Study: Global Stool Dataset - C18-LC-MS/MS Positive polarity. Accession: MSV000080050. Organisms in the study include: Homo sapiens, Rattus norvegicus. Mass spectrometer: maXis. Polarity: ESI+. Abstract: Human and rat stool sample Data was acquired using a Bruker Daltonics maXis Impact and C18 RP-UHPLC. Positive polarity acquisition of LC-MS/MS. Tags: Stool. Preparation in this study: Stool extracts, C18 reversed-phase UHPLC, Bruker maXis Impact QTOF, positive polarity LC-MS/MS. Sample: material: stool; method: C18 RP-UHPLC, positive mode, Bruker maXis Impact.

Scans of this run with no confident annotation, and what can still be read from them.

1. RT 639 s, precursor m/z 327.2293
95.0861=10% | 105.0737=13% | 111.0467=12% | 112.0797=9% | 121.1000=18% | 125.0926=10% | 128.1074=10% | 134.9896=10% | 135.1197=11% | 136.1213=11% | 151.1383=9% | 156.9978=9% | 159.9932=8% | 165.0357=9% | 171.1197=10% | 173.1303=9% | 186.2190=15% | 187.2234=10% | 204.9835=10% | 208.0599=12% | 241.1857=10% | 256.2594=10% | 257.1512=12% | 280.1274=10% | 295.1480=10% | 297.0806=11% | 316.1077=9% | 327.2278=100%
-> Ion formula probably C20H32NaO2+.

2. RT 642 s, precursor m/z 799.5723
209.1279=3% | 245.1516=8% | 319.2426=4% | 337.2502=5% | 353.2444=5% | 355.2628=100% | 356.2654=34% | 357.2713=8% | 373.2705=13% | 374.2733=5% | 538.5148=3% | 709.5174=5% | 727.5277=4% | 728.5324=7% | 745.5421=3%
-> [M+H]+ of C48H78O9; a weak lead is CC(CCC(=O)OC1CCC2(C)C(C1)CC(O)C1C2CC(O)C2(C)C(C(C)CCC(=O)O)CCC12)C1CCC2C3C(O)CC4CC(O)CCC4(C)C3CC(O)C12C or something close to it. Confidence 0.51.
Candidates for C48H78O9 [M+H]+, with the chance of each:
CC(CCC(=O)OC1CCC2(C)C(C1)CC(O)C1C2CC(O)C2(C)C(C(C)CCC(=O)O)CCC12)C1CCC2C3C(O)CC4CC(O)CCC4(C)C3CC(O)C12C, p=0.21
CC(CCC(=O)OC(=O)CCC(C)C1CCC2C3C(O)CC4CC(O)CCC4(C)C3CC(O)C12C)C1CCC2C3C(O)CC4CC(O)CCC4(C)C3CC(O)C12C, p=0.21
none of these, p=0.58
Assigned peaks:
245.1516 C16H21O2+
337.2502 C24H33O+
355.2628 C24H35O2+
373.2705 C24H37O3+
709.5174 C48H69O4+ (H10O5 lost)
727.5277 C48H71O5+ (H8O4 lost)

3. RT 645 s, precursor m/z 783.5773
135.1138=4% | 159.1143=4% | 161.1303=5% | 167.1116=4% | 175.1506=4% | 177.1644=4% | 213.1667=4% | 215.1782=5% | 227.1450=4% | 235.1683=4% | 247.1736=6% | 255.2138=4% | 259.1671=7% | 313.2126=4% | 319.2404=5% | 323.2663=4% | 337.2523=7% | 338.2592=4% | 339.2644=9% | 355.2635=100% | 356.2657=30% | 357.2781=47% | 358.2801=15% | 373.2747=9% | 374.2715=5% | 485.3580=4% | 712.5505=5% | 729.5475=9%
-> C48H79O8+; most likely C48H78O8 as [M+H]+. No structure assigned. This scan alone may not settle the call. Confidence 0.71.
Candidates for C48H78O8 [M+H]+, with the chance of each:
CC(CCC(=O)OC1CCC2(C)C(C1)CC(O)C1C2CC(O)C2(C)C(C(C)CCC(=O)O)CCC12)C1CCC2C3CCC4CC(O)CCC4(C)C3CC(O)C12C, p=0.22
CC(CCC(=O)O)C1CCC2C3C(O)CC4CC(OC(=O)CCC(C)C5CCC6C7C(O)CC8CC(O)CCC8(C)C7CC(O)C56C)CCC4(C)C3CCC12C, p=0.03
CC(CCC(=O)OC1CCC2(C)C(C1)CC(O)C1C2CC(O)C2(C)C(C(C)CCC(=O)O)CCC12)C1CCC2C3C(O)CC4CC(O)CCC4(C)C3CCC12C, p=0.03
none of these, p=0.72
Assigned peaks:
215.1782 C16H23+
259.1671 C17H23O2+
319.2404 C24H31+
337.2523 C24H33O+
355.2635 C24H35O2+
357.2781 C24H37O2+

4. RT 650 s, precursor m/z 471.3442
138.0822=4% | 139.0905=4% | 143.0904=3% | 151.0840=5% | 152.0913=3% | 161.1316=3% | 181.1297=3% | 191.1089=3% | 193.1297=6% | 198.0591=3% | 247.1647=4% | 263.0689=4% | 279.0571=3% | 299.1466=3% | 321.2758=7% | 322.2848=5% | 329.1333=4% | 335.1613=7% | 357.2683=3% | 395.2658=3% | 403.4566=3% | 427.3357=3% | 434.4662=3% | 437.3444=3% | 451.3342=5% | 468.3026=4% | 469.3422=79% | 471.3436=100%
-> Ion formula probably C30H47O4+. This scan alone may not settle the call.

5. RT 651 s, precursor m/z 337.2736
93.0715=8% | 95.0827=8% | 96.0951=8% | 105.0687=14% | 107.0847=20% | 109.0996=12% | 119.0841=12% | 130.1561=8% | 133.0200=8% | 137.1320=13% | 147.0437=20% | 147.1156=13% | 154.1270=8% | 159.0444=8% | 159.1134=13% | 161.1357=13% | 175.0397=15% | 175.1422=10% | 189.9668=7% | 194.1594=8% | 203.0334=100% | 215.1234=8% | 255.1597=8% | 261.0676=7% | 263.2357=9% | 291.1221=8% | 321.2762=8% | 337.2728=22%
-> Ion formula probably C21H37O3+. Much of the strong signal is not assigned to this ion.

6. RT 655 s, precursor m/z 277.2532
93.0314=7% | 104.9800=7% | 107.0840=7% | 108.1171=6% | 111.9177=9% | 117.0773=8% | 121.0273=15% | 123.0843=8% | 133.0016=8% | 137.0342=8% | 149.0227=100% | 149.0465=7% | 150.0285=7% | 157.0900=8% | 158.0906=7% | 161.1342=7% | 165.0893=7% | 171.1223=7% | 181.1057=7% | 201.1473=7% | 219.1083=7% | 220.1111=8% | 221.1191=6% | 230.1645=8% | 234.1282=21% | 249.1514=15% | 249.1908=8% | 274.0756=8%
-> Ion formula probably C19H33O+. This scan alone may not settle the call. Much of the strong signal is not assigned to this ion.

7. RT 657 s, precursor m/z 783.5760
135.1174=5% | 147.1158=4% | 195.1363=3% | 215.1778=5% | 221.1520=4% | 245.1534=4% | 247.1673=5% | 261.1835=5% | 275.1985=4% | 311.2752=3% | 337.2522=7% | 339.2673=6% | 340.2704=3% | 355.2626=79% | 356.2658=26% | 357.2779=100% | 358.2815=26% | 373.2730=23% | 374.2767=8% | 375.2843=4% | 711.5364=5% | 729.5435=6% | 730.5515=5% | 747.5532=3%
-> [M+H]+ of C48H78O8; a weak lead is CC(CCC(=O)O)C1CCC2C3C(O)CC4CC(OC(=O)CCC(C)C5CCC6C7C(O)CC8CC(O)CCC8(C)C7CC(O)C56C)CCC4(C)C3CCC12C or something close to it. Confidence 0.51.
Candidates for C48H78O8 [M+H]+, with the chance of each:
CC(CCC(=O)O)C1CCC2C3C(O)CC4CC(OC(=O)CCC(C)C5CCC6C7C(O)CC8CC(O)CCC8(C)C7CC(O)C56C)CCC4(C)C3CCC12C, p=0.21
CC(CCC(=O)OC1CCC2(C)C(C1)CC(O)C1C2CC(O)C2(C)C(C(C)CCC(=O)O)CCC12)C1CCC2C3CCC4CC(O)CCC4(C)C3CC(O)C12C, p=0.10
CC(CCC(=O)OC1CCC2(C)C(C1)CC(O)C1C2CC(O)C2(C)C(C(C)CCC(=O)O)CCC12)C1CCC2C3C(O)CC4CC(O)CCC4(C)C3CCC12C, p=0.07
none of these, p=0.62
Assigned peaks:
147.1158 C11H15+
215.1778 C16H23+
221.1520 C14H21O2+
245.1534 C16H21O2+
247.1673 C16H23O2+
261.1835 C17H25O2+
337.2522 C24H33O+
339.2673 C24H35O+
355.2626 C24H35O2+
357.2779 C24H37O2+
373.2730 C24H37O3+
729.5435 C48H73O5+ (3 H2O lost)

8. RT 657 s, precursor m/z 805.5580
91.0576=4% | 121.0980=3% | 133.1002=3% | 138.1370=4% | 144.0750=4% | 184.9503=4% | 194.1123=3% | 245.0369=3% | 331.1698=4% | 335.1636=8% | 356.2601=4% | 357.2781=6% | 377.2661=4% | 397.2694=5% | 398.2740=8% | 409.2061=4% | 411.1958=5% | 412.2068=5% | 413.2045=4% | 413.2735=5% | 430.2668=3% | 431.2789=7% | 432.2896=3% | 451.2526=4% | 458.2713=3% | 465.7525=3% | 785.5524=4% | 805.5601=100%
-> Ion formula probably C48H78NaO8+. This ion alone may not settle the call.
